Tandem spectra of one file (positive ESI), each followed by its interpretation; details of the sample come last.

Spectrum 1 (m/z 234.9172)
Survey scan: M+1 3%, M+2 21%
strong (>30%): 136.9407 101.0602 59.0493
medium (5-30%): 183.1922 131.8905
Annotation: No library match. Formula: undetermined. Mass differences fit H3PO4 to 136.9407. tR 0.1 min. Collision energy 35.

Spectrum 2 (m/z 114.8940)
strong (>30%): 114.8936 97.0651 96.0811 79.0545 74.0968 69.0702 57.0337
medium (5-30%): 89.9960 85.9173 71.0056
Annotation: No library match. Formula: undetermined. tR 0.2 min. Collision energy 35.

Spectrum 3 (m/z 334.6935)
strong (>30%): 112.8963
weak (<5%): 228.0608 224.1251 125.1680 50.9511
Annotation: Reads as inorganic or metal-containing ion. (p = 0.65). tR 0.1 min. Collision energy 35.

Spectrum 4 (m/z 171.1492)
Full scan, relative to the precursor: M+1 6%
strong (>30%): 89.0713 [C3H9N2O+] 72.0448 [C3H6NO+]
medium (5-30%): 171.1494 [C9H19N2O+ precursor] 112.8964 111.0469 96.9223 93.8774 92.0799 83.0859 [C6H11+] 55.0546 [C4H7+] 51.9267
Annotation: [M+H]+ of C9H18N2O; best candidate, uncertain: 3-Cyclohexyl-1,1-dimethylurea, CN(C)C(=O)NC1CCCCC1. (p = 0.58). tR 0.2 min. Collision energy 35.
Ranked candidates for C9H18N2O [M+H]+: 3-Cyclohexyl-1,1-dimethylurea, CN(C)C(=O)NC1CCCCC1, p=58%; N,N,4,4,6-pentamethyl-5,6-dihydro-1,3-oxazin-2-amine, CC1CC(C)(C)N=C(N(C)C)O1, p=5%; something else, p=37%

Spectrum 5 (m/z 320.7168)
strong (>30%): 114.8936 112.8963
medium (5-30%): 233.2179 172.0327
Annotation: Reads as inorganic or metal-containing ion. A better scan would help confirm this. (p = 0.78). tR 0.2 min. Collision energy 35.

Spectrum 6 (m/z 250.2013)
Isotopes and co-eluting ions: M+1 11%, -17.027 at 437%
strong (>30%): 57.0339 [C3H5O+]
medium (5-30%): 162.9012 157.1230 [C9H17O2+] 115.0759 [C6H11O2+] 81.0703 [C6H9+] 68.9885 59.0494 [C3H7O+]
weak (<5%): 62.8856
Annotation: Best ion formula, uncertain: C12H28NO4+. (p = 0.67). tR 0.2 min. Collision energy 35.
Ranked candidates for C12H24O4 [M+NH4]+: C=CCOCC(C)OCC(C)OCC(C)O, p=31%; 2-[2-(2-prop-2-enoxypropoxy)propoxy]propan-1-ol, C=CCOC(C)COC(C)COC(C)CO, p=5%; something else, p=64%

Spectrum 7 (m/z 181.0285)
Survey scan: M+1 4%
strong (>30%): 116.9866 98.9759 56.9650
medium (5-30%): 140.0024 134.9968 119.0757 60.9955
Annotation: Reads as inorganic or metal-containing ion. (p = 0.80). tR 0.2 min. Collision energy 35.

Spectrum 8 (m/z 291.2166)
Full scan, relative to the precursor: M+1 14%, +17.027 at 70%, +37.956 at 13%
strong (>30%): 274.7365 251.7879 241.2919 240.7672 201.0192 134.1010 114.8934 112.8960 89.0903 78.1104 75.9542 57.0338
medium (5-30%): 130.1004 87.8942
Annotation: Best ion formula, uncertain: C15H31O5+. A better scan would help confirm this. Some main peaks are unassigned, so the spectrum may be mixed. tR 0.2 min. Collision energy 35.

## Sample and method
Species: Vibrio cholerae
Mass spectrometer: Thermo Fusion Orbitrap
Strain: N16961 background
Method: hilic pos
Material: bacterial cells
This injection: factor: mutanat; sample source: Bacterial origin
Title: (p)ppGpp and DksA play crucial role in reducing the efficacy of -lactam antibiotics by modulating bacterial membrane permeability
